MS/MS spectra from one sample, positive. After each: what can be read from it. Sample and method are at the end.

add_spectrum(id=1, precursor=754.7300, moz=[91.0545,93.0702,95.0857,109.1014,121.1008,123.1165,135.1167,146.1545,146.9814,149.1333,184.0745,286.9182,347.0672,363.2879,364.2655,365.3047,390.2826,391.3199,608.6769,609.6726,637.7061], ab=[0.073,0.111,0.258,0.234,0.140,0.118,0.097,0.161,0.098,0.099,0.144,0.071,0.073,0.241,0.134,1.000,0.134,0.916,0.129,0.437,0.727], assignment=["C7H7+","C7H9+","C7H11+","C8H13+","C9H13+","C9H15+","C10H15+","C8H20NO+","","C11H17+","","","","C23H39O3+","","C23H41O3+","","C25H43O3+","","",""])
Call: A weak lead: Cer 47:0;O4, C47H95NO5, [M+H]+. This scan alone may not settle the call. Eluted at 4501 s.

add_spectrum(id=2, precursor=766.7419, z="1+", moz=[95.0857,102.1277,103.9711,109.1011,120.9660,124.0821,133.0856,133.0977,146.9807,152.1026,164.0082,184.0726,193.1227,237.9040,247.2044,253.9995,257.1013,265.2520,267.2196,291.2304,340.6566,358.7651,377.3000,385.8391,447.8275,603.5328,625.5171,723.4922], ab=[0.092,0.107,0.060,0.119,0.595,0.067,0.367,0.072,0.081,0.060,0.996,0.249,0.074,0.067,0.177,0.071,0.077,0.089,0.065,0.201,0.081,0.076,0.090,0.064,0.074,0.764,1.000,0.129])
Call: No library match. No formula scored well. Fragments with one fitting formula: 109.1011 C8H13+, 102.1277 C6H16N+, 95.0857 C7H11+. Eluted at 4530 s.

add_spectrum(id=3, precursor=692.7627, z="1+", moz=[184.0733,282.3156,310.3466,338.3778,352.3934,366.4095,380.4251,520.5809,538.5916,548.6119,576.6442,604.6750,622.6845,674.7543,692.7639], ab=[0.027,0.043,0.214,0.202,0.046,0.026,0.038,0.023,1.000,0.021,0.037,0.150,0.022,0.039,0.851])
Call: Reads as inorganic or metal-containing ion. This scan alone may not settle the call. Eluted at 4582 s.

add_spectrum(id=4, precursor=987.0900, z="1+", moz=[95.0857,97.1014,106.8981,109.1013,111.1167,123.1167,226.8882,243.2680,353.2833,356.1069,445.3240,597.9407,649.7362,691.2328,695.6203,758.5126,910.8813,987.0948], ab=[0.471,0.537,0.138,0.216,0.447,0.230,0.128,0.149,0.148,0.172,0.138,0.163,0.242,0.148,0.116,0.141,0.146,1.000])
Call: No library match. No formula scored well. Fragments with one fitting formula: 123.1167 C9H15+, 111.1167 C8H15+, 109.1013 C8H13+, 97.1014 C7H13+, 95.0857 C7H11+. Eluted at 4522 s.

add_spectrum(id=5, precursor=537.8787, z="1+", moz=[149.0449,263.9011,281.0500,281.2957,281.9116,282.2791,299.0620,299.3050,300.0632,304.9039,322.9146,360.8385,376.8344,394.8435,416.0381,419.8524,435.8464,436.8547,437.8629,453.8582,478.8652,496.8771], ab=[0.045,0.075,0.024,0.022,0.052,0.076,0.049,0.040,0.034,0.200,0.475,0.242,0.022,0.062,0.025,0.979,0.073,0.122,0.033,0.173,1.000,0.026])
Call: Reads as inorganic or metal-containing ion. Eluted at 4499 s.

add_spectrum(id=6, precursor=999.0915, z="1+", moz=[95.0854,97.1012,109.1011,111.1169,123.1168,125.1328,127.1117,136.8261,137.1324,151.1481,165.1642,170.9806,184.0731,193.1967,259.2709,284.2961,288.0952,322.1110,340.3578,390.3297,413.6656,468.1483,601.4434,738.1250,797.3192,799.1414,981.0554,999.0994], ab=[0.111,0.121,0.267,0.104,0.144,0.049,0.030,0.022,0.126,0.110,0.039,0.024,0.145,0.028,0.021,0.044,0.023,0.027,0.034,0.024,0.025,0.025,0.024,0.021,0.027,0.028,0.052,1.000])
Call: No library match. No formula scored well. Fragments with one fitting formula: 165.1642 C12H21+, 151.1481 C11H19+, 137.1324 C10H17+, 125.1328 C9H17+, 123.1168 C9H15+, 111.1169 C8H15+, 109.1011 C8H13+, 97.1012 C7H13+, 95.0854 C7H11+. Eluted at 4527 s.

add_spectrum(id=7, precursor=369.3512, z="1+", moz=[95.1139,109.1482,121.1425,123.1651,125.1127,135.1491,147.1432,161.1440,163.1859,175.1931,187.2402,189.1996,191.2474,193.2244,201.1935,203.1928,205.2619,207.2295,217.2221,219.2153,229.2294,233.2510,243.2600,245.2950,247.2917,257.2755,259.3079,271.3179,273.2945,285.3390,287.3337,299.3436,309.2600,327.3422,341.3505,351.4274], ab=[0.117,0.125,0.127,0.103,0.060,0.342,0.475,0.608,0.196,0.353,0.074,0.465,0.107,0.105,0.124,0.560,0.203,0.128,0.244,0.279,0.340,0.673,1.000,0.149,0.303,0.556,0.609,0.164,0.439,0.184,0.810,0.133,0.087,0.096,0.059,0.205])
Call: Ion formula C27H45+; adduct and structure open. This scan alone may not settle the call. Some main peaks are unassigned, so the spectrum may be mixed. Eluted at 4534 s.

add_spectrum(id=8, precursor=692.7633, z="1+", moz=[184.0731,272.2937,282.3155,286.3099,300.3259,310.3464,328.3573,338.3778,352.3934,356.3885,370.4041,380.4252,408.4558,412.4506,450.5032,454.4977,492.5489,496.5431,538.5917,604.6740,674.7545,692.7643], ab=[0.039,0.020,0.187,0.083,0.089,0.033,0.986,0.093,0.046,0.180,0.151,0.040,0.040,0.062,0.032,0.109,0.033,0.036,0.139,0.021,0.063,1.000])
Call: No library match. Formula candidates: C47H98NO+ (score 0.64, explains 97%). Under C47H98NO+: peaks explained: 674.7545 C47H96N+, 538.5917 C36H76NO+, 454.4977 C30H64NO+, 412.4506 C27H58NO+, 408.4558 C28H58N+, 380.4252 C26H54N+, 370.4041 C24H52NO+, 356.3885 C23H50NO+, 352.3934 C24H50N+, 338.3778 C23H48N+, 328.3573 C21H46NO+, 300.3259 C19H42NO+, 286.3099 C18H40NO+, 282.3155 C19H40N+. Eluted at 4493 s.

add_spectrum(id=9, precursor=548.4669, z="1+", moz=[95.0854,97.1010,99.0788,109.1012,123.1158,133.0858,168.8273,233.0527,264.2683,282.2777,305.1364,402.4335,403.3458,433.8682], ab=[0.178,0.183,0.107,0.268,0.147,0.145,0.106,0.112,1.000,0.254,0.144,0.111,0.115,0.192], assignment=["C7H11+","C7H13+","","C8H13+","C9H15+","","","","C18H34N+","C18H36NO+","","","C26H45NO2+•",""])
Call: A weak lead: Cer 34:4;O3, C34H61NO4, [M+H]+. Eluted at 4605 s.

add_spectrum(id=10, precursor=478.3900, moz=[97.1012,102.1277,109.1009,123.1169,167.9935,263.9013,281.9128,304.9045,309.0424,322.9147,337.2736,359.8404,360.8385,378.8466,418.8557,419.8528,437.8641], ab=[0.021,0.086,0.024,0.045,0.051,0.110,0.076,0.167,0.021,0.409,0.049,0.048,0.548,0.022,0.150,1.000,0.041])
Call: Tentative composition C29H52NO4+. This scan alone may not settle the call. Some main peaks are unassigned, so the spectrum may be mixed. Eluted at 4492 s.

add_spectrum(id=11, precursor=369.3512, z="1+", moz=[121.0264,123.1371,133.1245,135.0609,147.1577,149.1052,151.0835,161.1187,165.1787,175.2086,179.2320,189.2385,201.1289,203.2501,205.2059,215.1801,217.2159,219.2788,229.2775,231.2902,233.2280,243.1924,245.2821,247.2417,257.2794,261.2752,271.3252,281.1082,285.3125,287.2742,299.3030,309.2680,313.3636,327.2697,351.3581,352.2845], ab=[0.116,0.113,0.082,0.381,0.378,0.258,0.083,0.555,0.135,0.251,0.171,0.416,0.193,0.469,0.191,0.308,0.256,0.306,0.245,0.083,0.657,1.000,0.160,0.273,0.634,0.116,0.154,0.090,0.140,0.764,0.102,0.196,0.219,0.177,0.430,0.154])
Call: Ion formula C27H45+; adduct and structure open. This scan alone may not settle the call. Some main peaks are unassigned, so the spectrum may be mixed. Eluted at 4595 s.

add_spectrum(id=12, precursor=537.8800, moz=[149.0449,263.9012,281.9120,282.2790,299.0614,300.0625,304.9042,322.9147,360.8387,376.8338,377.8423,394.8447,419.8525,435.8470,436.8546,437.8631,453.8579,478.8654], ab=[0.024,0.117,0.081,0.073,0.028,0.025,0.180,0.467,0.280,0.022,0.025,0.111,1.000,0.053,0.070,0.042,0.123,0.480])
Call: Reads as inorganic or metal-containing ion. Eluted at 4565 s.

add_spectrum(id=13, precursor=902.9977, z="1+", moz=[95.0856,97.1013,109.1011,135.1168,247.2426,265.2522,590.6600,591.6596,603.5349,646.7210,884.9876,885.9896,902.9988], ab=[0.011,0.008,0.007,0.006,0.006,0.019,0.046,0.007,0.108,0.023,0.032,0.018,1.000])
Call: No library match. No formula scored well. Precursor loses H2O to 884.9876. Fragments with one fitting formula: 135.1168 C10H15+, 109.1011 C8H13+, 97.1013 C7H13+, 95.0856 C7H11+. Eluted at 4509 s.

add_spectrum(id=14, precursor=663.4500, moz=[356.3892,439.2033,495.2655,551.3288,607.3912,663.4543], ab=[0.077,0.038,0.592,1.000,0.573,0.104], assignment=["","","C30H40O4P+ loss of C12H24","C34H48O4P+ loss of C8H16","C38H56O4P+ loss of C4H8","precursor"])
Call: [M+H]+ of C42H63O4P; best candidate, uncertain: Tris(2,4-di-tert-butylphenyl)phosphate, CC(C)(C)c1ccc(OP(=O)(Oc2ccc(C(C)(C)C)cc2C(C)(C)C)Oc2ccc(C(C)(C)C)cc2C(C)(C)C)c(C(C)(C)C)c1. Eluted at 4576 s.
Structure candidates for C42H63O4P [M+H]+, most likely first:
- Tris(2,4-di-tert-butylphenyl)phosphate, CC(C)(C)c1ccc(OP(=O)(Oc2ccc(C(C)(C)C)cc2C(C)(C)C)Oc2ccc(C(C)(C)C)cc2C(C)(C)C)c(C(C)(C)C)c1 (0.65)
- other (0.35)

add_spectrum(id=15, precursor=663.4500, moz=[97.1012,338.3783,356.3889,357.3932,439.2045,495.2653,551.3285,607.3910,663.4561], ab=[0.024,0.056,0.187,0.031,0.035,0.630,1.000,0.638,0.127], assignment=["","","","","","C30H40O4P+ loss of C12H24","C34H48O4P+ loss of C8H16","C38H56O4P+ loss of C4H8","precursor"])
Call: [M+H]+ of C42H63O4P; best candidate, uncertain: Tris(2,4-di-tert-butylphenyl)phosphate, CC(C)(C)c1ccc(OP(=O)(Oc2ccc(C(C)(C)C)cc2C(C)(C)C)Oc2ccc(C(C)(C)C)cc2C(C)(C)C)c(C(C)(C)C)c1. Eluted at 4516 s.
Structure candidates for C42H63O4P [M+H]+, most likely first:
- Tris(2,4-di-tert-butylphenyl)phosphate, CC(C)(C)c1ccc(OP(=O)(Oc2ccc(C(C)(C)C)cc2C(C)(C)C)Oc2ccc(C(C)(C)C)cc2C(C)(C)C)c(C(C)(C)C)c1 (0.65)
- other (0.35)

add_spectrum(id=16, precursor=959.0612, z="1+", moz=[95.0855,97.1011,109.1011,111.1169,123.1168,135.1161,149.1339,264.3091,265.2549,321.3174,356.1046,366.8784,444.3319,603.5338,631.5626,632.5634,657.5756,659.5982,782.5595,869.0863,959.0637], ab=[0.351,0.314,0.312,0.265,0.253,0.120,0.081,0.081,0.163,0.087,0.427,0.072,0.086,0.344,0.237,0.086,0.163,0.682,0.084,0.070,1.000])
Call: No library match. No formula scored well. Fragments with one fitting formula: 135.1161 C10H15+, 123.1168 C9H15+, 111.1169 C8H15+, 109.1011 C8H13+, 97.1011 C7H13+, 95.0855 C7H11+. Eluted at 4507 s.

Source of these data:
Sample origin: Homo sapiens
Mass spectrometer: LTQ Orbitrap Velos
Study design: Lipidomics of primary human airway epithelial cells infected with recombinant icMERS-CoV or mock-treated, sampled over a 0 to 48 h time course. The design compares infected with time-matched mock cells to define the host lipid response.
Preparation in this study: MPLEx chloroform/methanol extraction of cells; lipid (organic) phase dried and analysed by reversed-phase LC-MS/MS on LTQ Orbitrap Velos, positive mode, HSS T3 column.
This injection: extract: MPLEx chloroform/methanol, lipid phase; method: lipidomics, positive mode, LC-MS/MS, LTQ Orbitrap Velos; treatment: icMERS-CoV infection; time: 12 h; material: primary human airway epithelial cells
Title: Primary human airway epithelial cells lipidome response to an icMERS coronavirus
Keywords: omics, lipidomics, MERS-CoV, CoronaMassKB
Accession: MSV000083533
